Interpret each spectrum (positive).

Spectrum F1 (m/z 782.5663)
782.568 100 <C44H81NO8P+ precursor>
743.556 30 <C42H80O8P+>
184.073 15 <C5H15NO4P+>
741.540 8 <C42H78O8P+>
641.584 4 <C43H77O3+>
723.494 2 <C41H72O8P+>
375.213 2
599.499 2
373.198 1
603.528 1
780.101 1
What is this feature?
Best ion formula, uncertain: C44H81NO8P+. Estimated probability 0.59. Observed at 490 s.

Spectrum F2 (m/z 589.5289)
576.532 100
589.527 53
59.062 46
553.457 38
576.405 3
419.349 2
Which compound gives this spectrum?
Ion formula C37H69N2O3+; adduct and structure open. This ion alone may not settle the call. Much of the strong signal is not assigned to this ion. Observed at 492 s.

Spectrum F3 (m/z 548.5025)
475.414 100 <C31H55O3+>
419.352 89 <C27H47O3+>
548.503 71 <C35H66NO3+ precursor>
149.059 47 <C9H9O2+>
167.070 25 <C9H11O3+>
531.475 14 <C35H63O3+>
107.050 14 <C7H7O+>
163.111 6 <C11H15O+>
219.173 4
205.121 3
What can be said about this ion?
[M+NH4]+ of C35H62O3; probably Irganox 1076, CCCCCCCCCCCCCCCCCCOC(=O)CCc1cc(C(C)(C)C)c(O)c(C(C)(C)C)c1 or a near isomer. Estimated probability 0.87. Observed at 492 s.
Chance of each structure for C35H62O3 [M+NH4]+: Irganox 1076, CCCCCCCCCCCCCCCCCCOC(=O)CCc1cc(C(C)(C)C)c(O)c(C(C)(C)C)c1 (50%); octadecyl 3-(2,3-ditert-butyl-4-hydroxyphenyl)propanoate, CCCCCCCCCCCCCCCCCCOC(=O)CCc1ccc(O)c(C(C)(C)C)c1C(C)(C)C (3%); something else (47%)

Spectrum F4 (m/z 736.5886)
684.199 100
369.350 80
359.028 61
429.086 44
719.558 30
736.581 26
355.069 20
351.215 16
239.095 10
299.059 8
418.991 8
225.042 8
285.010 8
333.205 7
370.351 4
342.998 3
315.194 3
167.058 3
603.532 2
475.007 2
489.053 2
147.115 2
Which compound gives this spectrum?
Best ion formula, uncertain: C47H78NO5+. This scan alone may not settle the call. Much of the strong signal is not assigned to this ion. Observed at 487 s.

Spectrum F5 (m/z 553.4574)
553.458 100 <C35H62NaO3+ precursor>
419.349 23
475.412 16 <C29H56NaO3+>
149.059 9 <C9H9O2+>
548.503 7
163.112 4 <C11H15O+>
167.070 3 <C9H11O3+>
219.174 2 <C15H23O+>
205.123 2 <C13H17O2+>
531.472 1
535.528 1
531.497 1
551.696 1
What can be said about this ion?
[M+Na]+ of C35H62O3; probably Irganox 1076, CCCCCCCCCCCCCCCCCCOC(=O)CCc1cc(C(C)(C)C)c(O)c(C(C)(C)C)c1 or a near isomer. This ion alone may not settle the call. Estimated probability 0.72. Observed at 492 s.

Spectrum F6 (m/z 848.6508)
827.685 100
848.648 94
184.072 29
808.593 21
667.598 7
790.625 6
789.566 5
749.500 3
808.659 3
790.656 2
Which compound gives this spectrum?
Best ion formula, uncertain: C50H91NO7P+. Observed at 488 s.

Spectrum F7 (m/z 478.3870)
88.113 100 <C5H14N+>
478.388 36 <C29H52NO4+ precursor>
413.266 25
449.335 7
88.076 5 <C4H10NO+>
391.279 3
What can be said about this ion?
Best ion formula, uncertain: C29H52NO4+. This scan alone may not settle the call. Estimated probability 0.82. Observed at 492 s.

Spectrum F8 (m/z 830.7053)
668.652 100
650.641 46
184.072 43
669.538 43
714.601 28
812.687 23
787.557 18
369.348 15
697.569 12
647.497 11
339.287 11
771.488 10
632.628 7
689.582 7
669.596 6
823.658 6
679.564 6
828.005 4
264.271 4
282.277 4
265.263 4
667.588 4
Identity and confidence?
Neutral losses: C6H10O5 to 668.652, C6H12O6 to 650.641. Observed at 495 s.

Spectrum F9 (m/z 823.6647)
823.667 100 <C46H93N2NaO6P+ precursor>
780.670 30
764.592 15 <C43H84NNaO6P+>
618.617 14
264.269 9 <C18H34N+>
798.681 7
640.600 6
600.607 5
602.620 1
782.566 1
682.622 1
588.606 1
636.629 1
282.279 1
184.073 1
252.268 1
821.045 1
250.252 1
391.288 1
Identity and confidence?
Ion formula C46H93N2NaO6P+; adduct and structure open. This scan alone may not settle the call. Estimated probability 0.93. Observed at 490 s.

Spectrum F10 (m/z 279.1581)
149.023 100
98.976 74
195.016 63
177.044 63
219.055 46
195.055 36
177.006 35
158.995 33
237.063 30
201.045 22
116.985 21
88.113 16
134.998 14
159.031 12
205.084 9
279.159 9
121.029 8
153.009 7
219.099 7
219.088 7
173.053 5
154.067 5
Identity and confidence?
Ion formula C16H23O4+; adduct and structure open. May be an in-source fragment. Much of the strong signal is not assigned to this ion. Observed at 489 s.

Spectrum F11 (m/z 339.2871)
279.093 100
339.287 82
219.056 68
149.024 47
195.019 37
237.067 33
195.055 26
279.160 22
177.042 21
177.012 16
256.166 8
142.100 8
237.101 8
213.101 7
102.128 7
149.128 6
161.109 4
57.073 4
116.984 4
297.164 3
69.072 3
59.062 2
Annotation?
Best ion formula, uncertain: C21H39O3+. This scan alone may not settle the call. Much of the strong signal is not assigned to this ion. Observed at 489 s.

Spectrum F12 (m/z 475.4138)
419.348 100 <C27H47O3+>
149.059 88 <C9H9O2+>
107.050 48 <C7H7O+>
475.408 29
363.168 29
163.110 26
251.049 12
167.068 10
307.106 8
205.119 6
458.306 6
121.066 6 <C8H9O+>
167.078 6
59.065 5
185.084 4
Best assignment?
[M+H]+ of C31H54O3; a weak lead is octadecyl 3-(3-tert-butyl-4-hydroxyphenyl)propanoate, CCCCCCCCCCCCCCCCCCOC(=O)CCc1ccc(O)c(C(C)(C)C)c1 or something close to it. Class: Fatty Acyls. Estimated probability 0.57. Observed at 494 s.
Chance of each structure for C31H54O3 [M+H]+: octadecyl 3-(3-tert-butyl-4-hydroxyphenyl)propanoate, CCCCCCCCCCCCCCCCCCOC(=O)CCc1ccc(O)c(C(C)(C)C)c1 (57%); tetradecyl 3-(3,5-ditert-butyl-4-hydroxyphenyl)propanoate, CCCCCCCCCCCCCCOC(=O)CCc1cc(C(C)(C)C)c(O)c(C(C)(C)C)c1 (6%); octadecan-2-yl 3-(3-tert-butyl-4-hydroxyphenyl)propanoate, CCCCCCCCCCCCCCCCC(C)OC(=O)CCc1ccc(O)c(C(C)(C)C)c1 (4%); octadecyl 3-(2-tert-butyl-4-hydroxyphenyl)propanoate, CCCCCCCCCCCCCCCCCCOC(=O)CCc1ccc(O)cc1C(C)(C)C (4%); something else (29%)

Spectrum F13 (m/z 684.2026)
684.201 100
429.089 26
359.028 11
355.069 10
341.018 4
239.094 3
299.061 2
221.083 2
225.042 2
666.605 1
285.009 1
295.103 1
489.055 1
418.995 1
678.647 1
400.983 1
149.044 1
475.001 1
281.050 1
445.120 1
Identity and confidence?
Likely siloxane background ion. Estimated probability 0.95. Observed at 487 s.

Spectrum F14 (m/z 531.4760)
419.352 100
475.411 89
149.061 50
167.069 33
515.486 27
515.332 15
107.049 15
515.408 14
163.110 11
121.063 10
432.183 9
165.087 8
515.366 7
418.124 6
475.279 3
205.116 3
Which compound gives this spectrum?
Neutral losses: C4H8 to 475.411. Candidate ion formulas, none certain: C35H63O3+ 0.73. Top candidate: [M+H]+ of C35H62O3. Assuming C35H63O3+: assigned ions: 475.411 C31H55O3+, 419.352 C27H47O3+, 167.069 C9H11O3+, 163.110 C11H15O+, 149.061 C9H9O2+, 107.049 C7H7O+. Observed at 494 s.

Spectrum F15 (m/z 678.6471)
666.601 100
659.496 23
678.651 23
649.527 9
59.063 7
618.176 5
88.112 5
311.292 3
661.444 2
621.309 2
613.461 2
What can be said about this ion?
Likely inorganic or metal-containing ion. This scan alone may not settle the call. Estimated probability 0.74. Observed at 487 s.

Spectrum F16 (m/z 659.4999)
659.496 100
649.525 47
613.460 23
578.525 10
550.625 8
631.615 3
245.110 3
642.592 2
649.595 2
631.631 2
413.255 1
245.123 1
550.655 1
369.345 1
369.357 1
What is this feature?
Ion formula C39H72KO5+; adduct and structure open. This ion alone may not settle the call. Observed at 487 s.

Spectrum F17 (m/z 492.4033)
102.128 100 <C6H16N+>
478.388 85 <C29H52NO4+>
492.398 39
413.263 32
475.294 22
478.354 21
363.169 20
419.347 18
475.411 17
167.069 14
301.149 11
419.234 10
149.058 10 <C9H9O2+>
449.331 8
413.285 7
163.113 4 <C11H15O+>
60.083 4
475.441 3
419.368 2
251.046 2
391.288 2
107.053 2
What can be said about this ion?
Best ion formula, uncertain: C30H54NO4+. This scan alone may not settle the call. Estimated probability 0.85. Observed at 492 s.

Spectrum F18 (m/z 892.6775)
866.661 100 <C50H93NO8P+>
892.677 83 <C52H95NO8P+ precursor>
184.073 26 <C5H15NO4P+>
823.662 17 <C49H92O7P+>
764.591 8 <C45H83NO6P+>
640.601 2
What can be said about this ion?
Tentatively the lipid PC 44:5 (C52H94NO8P, [M+H]+). Estimated probability 0.67. Observed at 491 s.

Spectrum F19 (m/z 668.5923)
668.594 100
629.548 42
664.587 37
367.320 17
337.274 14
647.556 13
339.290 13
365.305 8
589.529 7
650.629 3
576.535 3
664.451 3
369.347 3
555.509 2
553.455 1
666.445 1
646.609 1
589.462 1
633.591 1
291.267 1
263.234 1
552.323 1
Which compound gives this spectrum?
Best ion formula, uncertain: C42H79NNaO3+. This scan alone may not settle the call. Observed at 493 s.

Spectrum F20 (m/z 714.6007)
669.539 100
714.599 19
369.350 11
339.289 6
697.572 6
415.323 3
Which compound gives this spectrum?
Neutral losses: C2H7N to 669.539. Candidate ion formulas, none certain: C45H80NO5+ 0.56; C40H80N3O7+ 0.43. Top candidate: [M+NH4]+ of C45H76O5. Assuming C45H80NO5+: main product ions: 697.572 C45H77O5+, 669.539 C43H73O5+, 369.350 C27H45+, 339.289 C21H39O3+. Observed at 495 s.

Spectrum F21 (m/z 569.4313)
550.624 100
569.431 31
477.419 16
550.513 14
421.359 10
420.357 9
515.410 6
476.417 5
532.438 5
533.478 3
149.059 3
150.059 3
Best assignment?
Best ion formula, uncertain: C35H62KO3+. This ion alone may not settle the call. Much of the strong signal is not assigned to this ion. Observed at 497 s.

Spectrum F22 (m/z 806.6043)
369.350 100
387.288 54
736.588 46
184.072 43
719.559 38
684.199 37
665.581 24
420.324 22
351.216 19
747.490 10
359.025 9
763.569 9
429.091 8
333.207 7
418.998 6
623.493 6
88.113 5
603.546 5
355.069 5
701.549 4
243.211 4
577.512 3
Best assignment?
Neutral losses: C2H8NO4P to 665.581. Small ions: 88.113 C5H14N+. Observed at 488 s.

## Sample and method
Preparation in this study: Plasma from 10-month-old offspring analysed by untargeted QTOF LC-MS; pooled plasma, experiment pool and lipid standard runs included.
Run type: pooled QC
Study: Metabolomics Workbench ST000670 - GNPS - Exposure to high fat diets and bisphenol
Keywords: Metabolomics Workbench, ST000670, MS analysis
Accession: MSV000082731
